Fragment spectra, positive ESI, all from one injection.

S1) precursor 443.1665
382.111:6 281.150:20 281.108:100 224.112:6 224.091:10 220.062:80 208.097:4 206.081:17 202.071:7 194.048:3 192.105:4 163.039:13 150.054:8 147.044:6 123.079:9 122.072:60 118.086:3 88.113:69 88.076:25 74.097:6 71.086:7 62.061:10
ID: Small ions: 122.072 C6H8N3+, 88.113 C5H14N+, 88.076 C4H10NO+, 71.086 C5H11+, 62.061 C2H8NO+. RT = 116 s

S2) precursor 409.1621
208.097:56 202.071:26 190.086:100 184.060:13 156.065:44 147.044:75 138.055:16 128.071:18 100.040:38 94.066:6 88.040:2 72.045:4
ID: Small ions: 156.065 C7H10NO3+, 138.055 C7H8NO2+, 128.071 C6H10NO2+, 100.040 C4H6NO2+, 94.066 C6H8N+. Tentative formulas, best first: C19H25N2O8+ (98% of fragment height). RT = 116 s

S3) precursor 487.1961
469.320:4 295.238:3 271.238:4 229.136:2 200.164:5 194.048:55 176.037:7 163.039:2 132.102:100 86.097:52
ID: Small ions: 132.102 C6H14NO2+, 86.097 C5H12N+. RT = 117 s

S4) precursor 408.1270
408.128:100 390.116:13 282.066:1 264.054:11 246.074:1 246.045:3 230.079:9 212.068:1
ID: Neutral losses: H2O to 390.116. Tentative composition C17H23NNaO9+. RT = 124 s.
Structure candidates for C17H23NO9 [M+Na]+, most likely first: CC(=O)NC(Cc1ccccc1)C(=O)OC(=O)C(O)C(O)C(O)C(O)CO (5%); CC(=O)NC(Cc1ccccc1)C(=O)OCC(O)C(O)C(O)C(O)C(=O)O (in silico) (5%); other (90%)

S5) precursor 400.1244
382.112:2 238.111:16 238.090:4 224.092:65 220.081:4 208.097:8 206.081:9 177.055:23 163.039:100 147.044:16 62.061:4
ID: Neutral losses: C6H8O6 to 224.092. Tentative composition C17H22NO10+. RT = 125 s

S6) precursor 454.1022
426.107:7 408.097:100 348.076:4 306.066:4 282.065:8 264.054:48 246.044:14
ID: Reads as metal adduct ion. RT = 129 s

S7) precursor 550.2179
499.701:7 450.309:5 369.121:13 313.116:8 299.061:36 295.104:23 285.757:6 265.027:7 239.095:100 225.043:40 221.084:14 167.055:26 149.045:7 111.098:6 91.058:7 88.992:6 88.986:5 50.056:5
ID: Reads as siloxane background ion. RT = 132 s

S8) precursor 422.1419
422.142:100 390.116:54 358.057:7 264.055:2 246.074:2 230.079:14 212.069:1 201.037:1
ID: Neutral losses: CH4O to 390.116. Main product ions: 390.116 C17H21NNaO8+, 230.079 C11H13NNaO3+. Likely formula C18H25NO9 ([M+Na]+, ion C18H25NNaO9+). RT = 158 s

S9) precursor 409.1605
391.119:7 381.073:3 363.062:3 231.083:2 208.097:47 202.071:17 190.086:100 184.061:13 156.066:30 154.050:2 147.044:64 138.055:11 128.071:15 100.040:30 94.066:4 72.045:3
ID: Small ions: 156.066 C7H10NO3+, 138.055 C7H8NO2+, 128.071 C6H10NO2+, 100.040 C4H6NO2+. Tentative formulas, best first: C19H25N2O8+ (82% of fragment height). Top candidate: [M+H]+ of C19H24N2O8. RT = 182 s

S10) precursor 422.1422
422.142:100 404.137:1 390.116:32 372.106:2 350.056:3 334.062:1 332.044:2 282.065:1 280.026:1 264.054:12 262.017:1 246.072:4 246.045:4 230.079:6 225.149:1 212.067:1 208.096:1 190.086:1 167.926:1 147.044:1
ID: Neutral losses: CH4O to 390.116. Likely formula C18H25NO9 ([M+Na]+, ion C18H25NNaO9+). RT = 187 s

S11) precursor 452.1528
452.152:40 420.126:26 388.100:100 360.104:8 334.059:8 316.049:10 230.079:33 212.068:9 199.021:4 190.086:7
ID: Neutral losses: CH4O to 420.126. Tentative formulas, best first: C17H30N3O7S2+ (88% of fragment height). RT = 188 s

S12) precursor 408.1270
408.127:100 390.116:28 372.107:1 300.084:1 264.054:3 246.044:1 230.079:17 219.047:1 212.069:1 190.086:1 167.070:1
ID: Neutral losses: H2O to 390.116. Likely formula C17H23NO9 ([M+Na]+, ion C17H23NNaO9+). RT = 197 s

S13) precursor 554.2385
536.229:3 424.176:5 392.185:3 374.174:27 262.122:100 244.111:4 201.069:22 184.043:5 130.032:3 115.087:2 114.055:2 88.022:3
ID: Neutral losses: C6H12O6 to 374.174. Tentative formulas, best first: C22H40N3O11S+ (100% of fragment height). RT = 198 s

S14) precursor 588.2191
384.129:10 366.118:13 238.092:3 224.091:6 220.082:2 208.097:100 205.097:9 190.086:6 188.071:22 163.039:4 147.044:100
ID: Tentative formulas, best first: C28H34N3O11+ (100% of fragment height); C24H40NNaO12P+ (97% of fragment height). RT = 203 s

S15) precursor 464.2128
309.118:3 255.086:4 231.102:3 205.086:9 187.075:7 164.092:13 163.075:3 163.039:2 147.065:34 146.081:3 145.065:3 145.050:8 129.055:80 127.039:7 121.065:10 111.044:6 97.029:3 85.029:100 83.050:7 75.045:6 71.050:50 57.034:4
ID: Fragment formulas: 129.055 C6H9O3+, 85.029 C4H5O2+, 71.050 C4H7O+. [M+NH4]+ of C20H30O11; a weak lead is CC1OC(OCC2OC(OCCc3ccc(O)cc3)C(O)C(O)C2O)C(O)C(O)C1O or something close to it. RT = 209 s.
Structure candidates for C20H30O11 [M+NH4]+, most likely first: crosatoside B, CC1OC(OC2C(OCCc3ccc(O)cc3)OC(CO)C(O)C2O)C(O)C(O)C1O (8%); CC1OC(OCC2OC(Oc3ccc(CCO)cc3)C(O)C(O)C2O)C(O)C(O)C1O (7%); CC1OC(OCC2OC(OCCc3ccc(O)cc3)C(O)C(O)C2O)C(O)C(O)C1O (5%); other (80%)

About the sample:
Organism: Pachystachys lutea
MS platform: Orbitrap Fusion
Setting: botanical garden, adult live plants
Material: leaf
Title: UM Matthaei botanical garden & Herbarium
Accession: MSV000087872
